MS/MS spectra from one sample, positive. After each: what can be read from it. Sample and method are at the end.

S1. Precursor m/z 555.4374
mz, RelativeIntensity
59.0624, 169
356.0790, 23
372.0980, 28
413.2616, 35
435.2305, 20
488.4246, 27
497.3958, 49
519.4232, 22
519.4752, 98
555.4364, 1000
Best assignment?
No confident match or formula. It comes off at 4.3 min.

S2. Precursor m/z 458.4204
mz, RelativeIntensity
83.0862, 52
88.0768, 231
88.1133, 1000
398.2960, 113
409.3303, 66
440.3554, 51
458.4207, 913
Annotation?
Small ions: 88.0768 C4H10NO+, 83.0862 C6H11+. It comes off at 4.2 min.

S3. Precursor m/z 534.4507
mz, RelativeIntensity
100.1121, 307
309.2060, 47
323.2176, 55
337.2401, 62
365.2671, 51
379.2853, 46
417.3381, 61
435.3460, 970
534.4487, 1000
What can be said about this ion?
Tentative formulas, best first: C33H60NO4+ 0.78. Under C33H60NO4+: peaks explained: 435.3460 C27H47O4+, 417.3381 C27H45O3+, 379.2853 C23H39O4+, 365.2671 C22H37O4+, 309.2060 C18H29O4+. It comes off at 4.5 min.

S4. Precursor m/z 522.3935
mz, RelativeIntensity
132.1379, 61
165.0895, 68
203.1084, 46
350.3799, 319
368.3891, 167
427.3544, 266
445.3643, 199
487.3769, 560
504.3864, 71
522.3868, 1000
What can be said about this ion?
Neutral losses: H2O to 504.3864. Small ions: 132.1379 C7H18NO+. It comes off at 4.7 min.

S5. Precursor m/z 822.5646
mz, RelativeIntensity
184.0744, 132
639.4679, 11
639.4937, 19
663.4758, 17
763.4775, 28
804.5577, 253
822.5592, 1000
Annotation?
Probably PC 38:6;O, C46H80NO9P, as [M+H]+. It comes off at 4.6 min.
Peaks:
- 822.5592 = precursor
- 804.5577 = C46H79NO8P+ loss of H2O
- 663.4758 = C39H68O6P+ loss of C7H13NO3
- 184.0744 = C5H15NO4P+

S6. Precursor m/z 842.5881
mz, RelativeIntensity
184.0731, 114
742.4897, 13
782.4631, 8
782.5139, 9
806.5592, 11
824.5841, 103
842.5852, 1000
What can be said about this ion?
Ion formula probably C46H85NO10P+. This scan alone may not settle the call. It comes off at 4.6 min.
Peaks:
- 842.5852 = precursor
- 824.5841 = C46H83NO9P+ loss of H2O
- 742.4897 = C44H71O7P+•
- 184.0731 = C5H15NO4P+

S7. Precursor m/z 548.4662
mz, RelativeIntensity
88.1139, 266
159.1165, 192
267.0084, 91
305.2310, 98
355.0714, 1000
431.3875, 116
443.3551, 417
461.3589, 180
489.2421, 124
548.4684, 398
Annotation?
Likely siloxane background ion. It comes off at 4.4 min.

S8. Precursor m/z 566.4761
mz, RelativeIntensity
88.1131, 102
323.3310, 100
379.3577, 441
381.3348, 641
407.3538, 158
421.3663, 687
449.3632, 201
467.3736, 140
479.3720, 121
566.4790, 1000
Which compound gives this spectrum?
Ion formula probably C34H64NO5+. It comes off at 4.4 min.
Peaks:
- 566.4790 = precursor
- 479.3720 = C29H51O5+ loss of C5H13N
- 467.3736 = C28H51O5+ loss of C6H13N
- 449.3632 = C28H49O4+ loss of C6H15NO
- 421.3663 = C27H49O3+ loss of C7H15NO2
- 407.3538 = C26H47O3+ loss of C8H17NO2
- 381.3348 = C24H45O3+ loss of C10H19NO2
- 379.3577 = C25H47O2+ loss of C9H17NO3
- 323.3310 = C22H43O+
- 88.1131 = C5H14N+

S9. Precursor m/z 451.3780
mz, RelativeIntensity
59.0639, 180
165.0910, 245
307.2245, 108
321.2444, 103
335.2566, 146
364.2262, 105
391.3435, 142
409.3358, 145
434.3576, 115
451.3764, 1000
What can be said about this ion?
No annotation. It comes off at 4.8 min.

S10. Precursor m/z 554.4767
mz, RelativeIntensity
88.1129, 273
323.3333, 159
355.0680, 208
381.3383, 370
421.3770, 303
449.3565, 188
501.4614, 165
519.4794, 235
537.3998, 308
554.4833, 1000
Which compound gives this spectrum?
Small ions: 88.1129 C5H14N+. It comes off at 4.4 min.

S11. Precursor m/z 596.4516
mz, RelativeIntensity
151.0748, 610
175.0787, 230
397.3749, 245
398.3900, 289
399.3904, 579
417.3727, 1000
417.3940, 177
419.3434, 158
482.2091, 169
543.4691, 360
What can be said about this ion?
Likely formula C34H58O7 ([M+NH4]+, ion C34H62NO7+). Likely class: Prenol lipids. This scan alone may not settle the call. It comes off at 4.7 min.
Chance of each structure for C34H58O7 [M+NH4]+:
- Cc1c(OC2OC(CO)C(O)C(O)C2O)cc2c(c1C)OC(C)(CCCC(C)CCCC(C)CCCC(C)C)CC2 (in silico): 0.07
- Cc1c(C)c2c(c(C3OC(CO)C(O)C(O)C3O)c1O)CCC(C)(CCCC(C)CCCC(C)CCCC(C)C)O2: 0.04
- not listed: 0.89
Peaks:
- 417.3940 = C25H53O4+ loss of C9H9NO3
- 417.3727 = C28H49O2+ loss of C6H13NO5
- 398.3900 = C29H50+•
- 151.0748 = C9H11O2+

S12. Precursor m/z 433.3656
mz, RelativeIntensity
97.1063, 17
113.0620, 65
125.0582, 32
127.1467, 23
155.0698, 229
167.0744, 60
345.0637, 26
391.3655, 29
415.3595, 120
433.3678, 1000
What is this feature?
Tentative formulas, best first: C28H49O3+ 0.17. It comes off at 4.7 min.

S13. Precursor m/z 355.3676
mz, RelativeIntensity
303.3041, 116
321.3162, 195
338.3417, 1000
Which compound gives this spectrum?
Ion formula probably C22H47N2O+. It comes off at 4.5 min.
Peaks:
- 338.3417 = C22H44NO+ loss of NH3

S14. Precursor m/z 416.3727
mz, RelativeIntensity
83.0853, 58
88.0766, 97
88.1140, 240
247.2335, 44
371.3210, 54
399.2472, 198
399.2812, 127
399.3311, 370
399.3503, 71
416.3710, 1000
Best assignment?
Ion formula probably C24H50NO4+. This scan alone may not settle the call. It comes off at 4.2 min.

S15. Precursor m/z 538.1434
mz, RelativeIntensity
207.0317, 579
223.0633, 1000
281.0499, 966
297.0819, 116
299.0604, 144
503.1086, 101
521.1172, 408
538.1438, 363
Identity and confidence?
Neutral losses: NH3 to 521.1172, H2O + NH3 to 503.1086. It comes off at 4.3 min.

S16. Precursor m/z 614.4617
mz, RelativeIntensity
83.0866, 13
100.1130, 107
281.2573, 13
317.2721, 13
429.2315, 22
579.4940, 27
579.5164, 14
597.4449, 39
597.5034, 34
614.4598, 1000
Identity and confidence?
Small ions: 100.1130 C6H14N+, 83.0866 C6H11+. It comes off at 4.2 min.

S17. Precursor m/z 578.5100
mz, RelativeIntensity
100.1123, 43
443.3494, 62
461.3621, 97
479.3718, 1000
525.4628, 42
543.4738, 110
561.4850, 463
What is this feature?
Ion formula probably C36H68NO4+. This scan alone may not settle the call. It comes off at 4.3 min.

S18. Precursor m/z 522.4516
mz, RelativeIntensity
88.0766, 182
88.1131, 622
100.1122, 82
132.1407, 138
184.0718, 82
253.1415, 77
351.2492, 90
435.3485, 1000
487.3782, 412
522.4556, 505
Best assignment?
Small ions: 100.1122 C6H14N+, 88.1131 C5H14N+, 88.0766 C4H10NO+. It comes off at 4.5 min.

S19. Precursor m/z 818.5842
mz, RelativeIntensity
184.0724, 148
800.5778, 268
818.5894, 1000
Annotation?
Likely formula C44H84NO10P ([M+H]+, ion C44H85NO10P+). Likely class: Glycerophospholipids. It comes off at 4.2 min.
Peaks:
- 818.5894 = precursor
- 800.5778 = C44H83NO9P+ loss of H2O
- 184.0724 = C5H15NO4P+

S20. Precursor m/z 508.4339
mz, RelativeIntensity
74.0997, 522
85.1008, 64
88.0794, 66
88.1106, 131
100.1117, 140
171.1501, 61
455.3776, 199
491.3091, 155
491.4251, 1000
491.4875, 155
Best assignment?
Small ions: 171.1501 C9H19N2O+, 100.1117 C6H14N+, 85.1008 C6H13+. It comes off at 4.5 min.

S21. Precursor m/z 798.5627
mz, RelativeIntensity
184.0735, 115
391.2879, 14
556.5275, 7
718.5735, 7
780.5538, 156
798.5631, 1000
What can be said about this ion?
Likely formula C44H80NO9P ([M+H]+, ion C44H81NO9P+). Likely class: Glycerophospholipids. It comes off at 4.7 min.
Peaks:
- 798.5631 = precursor
- 780.5538 = C44H79NO8P+ loss of H2O
- 556.5275 = C34H70NO4+
- 184.0735 = C5H15NO4P+

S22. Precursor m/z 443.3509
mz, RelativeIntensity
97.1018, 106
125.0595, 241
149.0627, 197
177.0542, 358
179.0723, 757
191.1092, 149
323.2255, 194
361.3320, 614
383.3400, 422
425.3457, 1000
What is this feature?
Ion formula probably C27H48NaO3+. This ion alone may not settle the call. It comes off at 4.4 min.

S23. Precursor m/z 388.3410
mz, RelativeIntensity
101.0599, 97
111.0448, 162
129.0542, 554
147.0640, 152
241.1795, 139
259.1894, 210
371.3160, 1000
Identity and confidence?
Likely Di(2-ethylhexyl) adipate, CCCCC(CC)COC(=O)CCCCC(=O)OCC(CC)CCCC (C22H42O4, [M+NH4]+). Likely class: Fatty Acyls. It comes off at 4.2 min.
Chance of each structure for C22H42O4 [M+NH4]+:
- Di(2-ethylhexyl) adipate, CCCCC(CC)COC(=O)CCCCC(=O)OCC(CC)CCCC: 0.85
- Dioctyl adipate, CCCCCCCCOC(=O)CCCCC(=O)OCCCCCCCC: 0.07
- not listed: 0.08
Peaks:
- 371.3160 = C22H43O4+ loss of NH3
- 259.1894 = C14H27O4+ from *OC(=O)CCCCC(=O)OCC(CC)CCCC
- 129.0542 = C6H9O3+
- 111.0448 = C6H7O2+
- 101.0599 = C5H9O2+

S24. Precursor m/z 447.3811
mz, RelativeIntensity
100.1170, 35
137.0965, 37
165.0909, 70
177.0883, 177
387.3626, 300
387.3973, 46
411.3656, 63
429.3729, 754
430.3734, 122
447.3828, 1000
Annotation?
Neutral losses: H2O to 429.3729, C2H4O2 to 387.3626. Tentative formulas, best first: C29H51O3+ 0.88; C27H52NaO3+ 0.08. The first would be C29H50O3 as [M+H]+. Under C29H51O3+: assigned ions: 429.3729 C29H49O2+, 387.3626 C27H47O+, 165.0909 C10H13O2+, 137.0965 C9H13O+. It comes off at 4.6 min.

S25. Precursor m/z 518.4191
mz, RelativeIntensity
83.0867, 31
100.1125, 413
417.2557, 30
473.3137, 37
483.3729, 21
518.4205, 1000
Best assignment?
Small ions: 100.1125 C6H14N+. Tentative formulas, best first: C32H56NO4+ 0.73. The first would be C32H55NO4 as [M+H]+. It comes off at 4.6 min.

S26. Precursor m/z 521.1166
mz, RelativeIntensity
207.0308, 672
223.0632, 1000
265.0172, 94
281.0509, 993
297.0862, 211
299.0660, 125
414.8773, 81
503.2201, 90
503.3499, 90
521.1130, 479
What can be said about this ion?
Likely siloxane background ion. It comes off at 4.3 min.

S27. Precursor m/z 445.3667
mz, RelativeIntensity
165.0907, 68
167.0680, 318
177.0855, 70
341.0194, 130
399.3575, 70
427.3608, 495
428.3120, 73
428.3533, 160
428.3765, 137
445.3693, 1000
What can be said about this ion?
Ion formula probably C29H49O3+. It comes off at 4.5 min.

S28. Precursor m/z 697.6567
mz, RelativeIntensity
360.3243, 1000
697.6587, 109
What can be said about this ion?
Ion formula probably C44H86N2NaO2+. It comes off at 4.5 min.

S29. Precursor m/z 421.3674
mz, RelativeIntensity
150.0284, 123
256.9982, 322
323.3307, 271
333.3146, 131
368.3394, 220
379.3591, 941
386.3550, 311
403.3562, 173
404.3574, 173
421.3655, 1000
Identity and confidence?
Ion formula probably C27H49O3+. It comes off at 4.4 min.
Peaks:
- 421.3655 = precursor
- 403.3562 = C27H47O2+ loss of H2O
- 386.3550 = C27H46O+•
- 379.3591 = C25H47O2+ loss of C2H2O
- 333.3146 = C23H41O+ loss of C4H8O2
- 323.3307 = C22H43O+ loss of C5H6O2

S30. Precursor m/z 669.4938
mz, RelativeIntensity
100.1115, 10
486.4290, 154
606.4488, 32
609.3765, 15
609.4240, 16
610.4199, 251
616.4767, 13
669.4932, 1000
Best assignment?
Likely formula C35H71N2O6P ([M+Na]+, ion C35H71N2NaO6P+). It comes off at 4.4 min.
Peaks:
- 669.4932 = precursor
- 610.4199 = C32H62NNaO6P+ loss of C3H9N
- 609.4240 = C33H63NaO6P+ loss of C2H8N2
- 100.1115 = C6H14N+

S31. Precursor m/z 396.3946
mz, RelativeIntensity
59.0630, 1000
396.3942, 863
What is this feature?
Ion formula probably C24H50N3O+. This ion alone may not settle the call. It comes off at 4.4 min.

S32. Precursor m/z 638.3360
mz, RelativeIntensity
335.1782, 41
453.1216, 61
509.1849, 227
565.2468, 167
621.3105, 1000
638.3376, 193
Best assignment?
Ion formula probably C33H54NO7P2+. It comes off at 4.6 min.
Chance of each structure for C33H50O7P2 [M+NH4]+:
- CC(C)(C)c1ccc(OP2OCC3(CO2)COP(=O)(Oc2ccc(C(C)(C)C)cc2C(C)(C)C)OC3)c(C(C)(C)C)c1: 0.39
- not listed: 0.61
Peaks:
- 638.3376 = precursor
- 621.3105 = C33H51O7P2+ loss of NH3
- 565.2468 = C29H43O7P2+ loss of C4H11N
- 509.1849 = C25H35O7P2+ loss of C8H19N
- 453.1216 = C21H27O7P2+ loss of C12H27N

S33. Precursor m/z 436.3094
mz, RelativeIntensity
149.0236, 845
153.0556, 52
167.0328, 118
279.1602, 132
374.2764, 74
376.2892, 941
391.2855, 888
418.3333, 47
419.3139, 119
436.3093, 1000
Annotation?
Neutral losses: C2H4O2 to 376.2892. Small ions: 153.0556 C8H9O3+. Tentative formulas, best first: C22H46NO5S+ 0.32. It comes off at 4.5 min.

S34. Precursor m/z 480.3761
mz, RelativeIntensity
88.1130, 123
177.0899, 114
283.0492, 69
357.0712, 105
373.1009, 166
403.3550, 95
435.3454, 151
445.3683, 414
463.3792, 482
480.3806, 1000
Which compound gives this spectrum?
Small ions: 88.1130 C5H14N+. It comes off at 4.4 min.

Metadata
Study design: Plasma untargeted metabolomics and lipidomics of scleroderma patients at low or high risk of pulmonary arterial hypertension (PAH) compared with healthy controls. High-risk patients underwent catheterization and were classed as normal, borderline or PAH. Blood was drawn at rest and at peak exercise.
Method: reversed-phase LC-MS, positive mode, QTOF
Run type: pooled QC
Project: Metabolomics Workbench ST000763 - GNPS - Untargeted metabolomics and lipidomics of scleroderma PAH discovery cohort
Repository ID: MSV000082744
